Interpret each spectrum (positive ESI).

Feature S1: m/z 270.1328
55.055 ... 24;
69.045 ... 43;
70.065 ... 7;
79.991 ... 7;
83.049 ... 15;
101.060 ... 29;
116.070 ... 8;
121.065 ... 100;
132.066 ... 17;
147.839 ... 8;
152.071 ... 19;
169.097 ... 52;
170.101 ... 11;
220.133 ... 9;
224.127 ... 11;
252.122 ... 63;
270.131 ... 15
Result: Ion C13H20NO5+, likely [M+H]+ of C13H19NO5; structure open. This scan alone may not settle the call. Estimated probability 0.85. RT 27 s.
Fragment ions: 270.131: C13H20NO5+ (precursor); 252.122: C13H18NO4+ (H2O lost); 224.127: C12H18NO3+ (CH2O2 lost); 152.071: C8H10NO2+; 132.066: C5H10NO3+; 121.065: C8H9O+; 116.070: C5H10NO2+; 101.060: C5H9O2+; 83.049: C5H7O+; 70.065: C4H8N+; 55.055: C4H7+

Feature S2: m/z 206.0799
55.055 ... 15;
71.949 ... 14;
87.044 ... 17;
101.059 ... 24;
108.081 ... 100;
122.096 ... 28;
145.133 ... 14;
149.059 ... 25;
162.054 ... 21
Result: Fragments with one fitting formula: 122.096 C8H12N+, 108.081 C7H10N+, 101.059 C5H9O2+, 87.044 C4H7O2+, 55.055 C4H7+. No formula scored well. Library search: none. RT 37 s.

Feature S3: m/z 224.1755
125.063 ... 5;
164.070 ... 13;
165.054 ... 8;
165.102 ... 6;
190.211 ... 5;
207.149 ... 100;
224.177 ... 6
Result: Ion C12H22N3O+, likely [M+H]+ of C12H21N3O; structure open. Estimated probability 0.74. RT 114 s.
Fragment ions: 224.177: C12H22N3O+ (precursor); 207.149: C12H19N2O+ (NH3 lost); 165.102: C9H13N2O+ (C3H9N lost)

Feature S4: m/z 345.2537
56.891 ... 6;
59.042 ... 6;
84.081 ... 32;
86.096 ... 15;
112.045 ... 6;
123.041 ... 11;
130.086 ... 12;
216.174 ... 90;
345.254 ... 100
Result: Tentative formulas, best first: C21H33N2O2+ (68% of fragment height). If right, neutral C21H32N2O2, [M+H]+. If C21H33N2O2+: main product ions: 216.174 C15H22N+, 130.086 C6H12NO2+, 86.096 C5H12N+, 84.081 C5H10N+. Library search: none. RT 173 s.

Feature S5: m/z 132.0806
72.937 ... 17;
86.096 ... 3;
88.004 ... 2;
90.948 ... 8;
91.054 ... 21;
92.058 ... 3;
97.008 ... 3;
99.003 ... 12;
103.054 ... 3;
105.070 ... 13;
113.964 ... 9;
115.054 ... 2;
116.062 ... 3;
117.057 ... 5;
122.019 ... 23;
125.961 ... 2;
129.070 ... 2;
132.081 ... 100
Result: Ion formula probably C9H10N+. RT 221 s.

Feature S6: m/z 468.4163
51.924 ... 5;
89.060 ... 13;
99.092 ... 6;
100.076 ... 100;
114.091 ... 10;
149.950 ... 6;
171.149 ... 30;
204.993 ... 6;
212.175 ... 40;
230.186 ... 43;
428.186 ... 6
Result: Tentative formulas, best first: C27H54N3O3+ (80% of fragment height). If right, neutral C27H53N3O3, [M+H]+. If C27H54N3O3+: main product ions: 230.186 C11H24N3O2+, 212.175 C11H22N3O+, 171.149 C9H19N2O+, 114.091 C6H12NO+, 100.076 C5H10NO+, 99.092 C5H11N2+. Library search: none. RT 416 s.

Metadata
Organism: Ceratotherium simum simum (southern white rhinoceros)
MS platform: Q Exactive
Sample: material: feces; method: C18 reverse phase, positive ESI, Q Exactive; latitude and longitude as deposited: 32.88 N, 117.23 W; setting: zoo; health: healthy; sex: female; extract: methanol-water (1:1)
Study: SD Zoo - Rhino fecal samples 2019
